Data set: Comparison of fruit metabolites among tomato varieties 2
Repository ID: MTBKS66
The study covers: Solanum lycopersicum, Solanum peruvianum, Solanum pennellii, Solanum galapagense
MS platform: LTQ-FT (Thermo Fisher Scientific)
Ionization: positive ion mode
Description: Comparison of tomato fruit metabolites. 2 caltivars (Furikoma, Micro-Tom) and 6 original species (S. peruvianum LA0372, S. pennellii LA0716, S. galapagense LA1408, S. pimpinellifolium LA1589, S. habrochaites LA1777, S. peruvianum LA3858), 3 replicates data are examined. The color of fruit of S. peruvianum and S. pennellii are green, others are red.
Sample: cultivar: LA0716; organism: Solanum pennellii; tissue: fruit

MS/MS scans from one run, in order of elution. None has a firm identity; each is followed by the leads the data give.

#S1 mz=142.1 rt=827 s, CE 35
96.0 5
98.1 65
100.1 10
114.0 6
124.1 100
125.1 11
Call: Composition C6H12N3O+; not identified further. This scan alone may not settle the call.

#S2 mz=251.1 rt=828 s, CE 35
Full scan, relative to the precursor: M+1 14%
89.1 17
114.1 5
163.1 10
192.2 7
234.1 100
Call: Tentative composition C13H19N2O3+. This scan alone may not settle the call. Confidence 0.76.

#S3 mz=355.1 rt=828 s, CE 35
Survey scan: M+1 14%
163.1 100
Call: Composition C16H19O9+; not identified further. This scan alone may not settle the call.

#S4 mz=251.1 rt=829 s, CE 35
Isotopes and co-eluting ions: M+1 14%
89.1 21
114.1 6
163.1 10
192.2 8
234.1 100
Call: Tentative composition C13H19N2O3+. This scan alone may not settle the call. Confidence 0.76.

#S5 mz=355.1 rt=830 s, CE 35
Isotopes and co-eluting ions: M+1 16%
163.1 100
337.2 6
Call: Composition C16H19O9+; not identified further. This scan alone may not settle the call.

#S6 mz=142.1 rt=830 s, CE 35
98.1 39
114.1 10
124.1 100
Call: Composition C6H12N3O+; not identified further. This scan alone may not settle the call.

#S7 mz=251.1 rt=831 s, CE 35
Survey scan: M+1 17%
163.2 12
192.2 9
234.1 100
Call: Tentative composition C13H19N2O3+. This scan alone may not settle the call.

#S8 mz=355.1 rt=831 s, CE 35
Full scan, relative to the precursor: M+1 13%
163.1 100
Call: Composition C16H19O9+; not identified further. This scan alone may not settle the call.

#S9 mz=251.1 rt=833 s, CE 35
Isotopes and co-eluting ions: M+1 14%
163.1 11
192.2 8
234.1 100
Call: Tentative composition C13H19N2O3+. This scan alone may not settle the call.

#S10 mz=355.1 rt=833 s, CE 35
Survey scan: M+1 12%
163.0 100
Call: [M+H]+ of C16H18O9; probably Chlorogenic Acid, O=C(C=Cc1ccc(O)c(O)c1)OC1CC(O)(C(=O)O)CC(O)C1O or a near isomer. This scan alone may not settle the call. Confidence 0.81.
Candidates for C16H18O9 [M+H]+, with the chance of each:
- Chlorogenic Acid, O=C(C=Cc1ccc(O)c(O)c1)OC1CC(O)(C(=O)O)CC(O)C1O, p=0.43
- Cryptochlorogenic acid, O=C(C=Cc1ccc(O)c(O)c1)OC1C(O)CC(O)(C(=O)O)CC1O, p=0.10
- 1-Caffeoylquinic acid, O=C(C=Cc1ccc(O)c(O)c1)OC1(C(=O)O)CC(O)C(O)C(O)C1, p=0.08
- O=C(C=Cc1ccc(O)c(O)c1)OC1CC(O)C(C(=O)O)C(O)C1O, p=0.03
- O=C(C=Cc1ccc(O)c(O)c1)OC(=O)C1(O)CC(O)C(O)C(O)C1, p=0.03
- something else, p=0.33

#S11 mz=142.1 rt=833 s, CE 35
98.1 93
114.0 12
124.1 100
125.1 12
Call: Tentative composition C6H12N3O+. This scan alone may not settle the call.

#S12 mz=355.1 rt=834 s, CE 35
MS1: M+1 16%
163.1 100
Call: Tentative composition C16H19O9+. This scan alone may not settle the call.

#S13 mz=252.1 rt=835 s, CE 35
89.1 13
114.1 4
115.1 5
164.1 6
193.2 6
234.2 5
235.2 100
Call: Tentative composition C13H19N2O3+. The selected precursor is its M+1 isotope peak.

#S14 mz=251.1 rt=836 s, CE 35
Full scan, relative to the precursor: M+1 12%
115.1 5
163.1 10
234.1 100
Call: Tentative composition C13H19N2O3+. This scan alone may not settle the call.

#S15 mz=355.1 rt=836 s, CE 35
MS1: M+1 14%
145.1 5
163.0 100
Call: Tentative composition C16H19O9+. This scan alone may not settle the call.
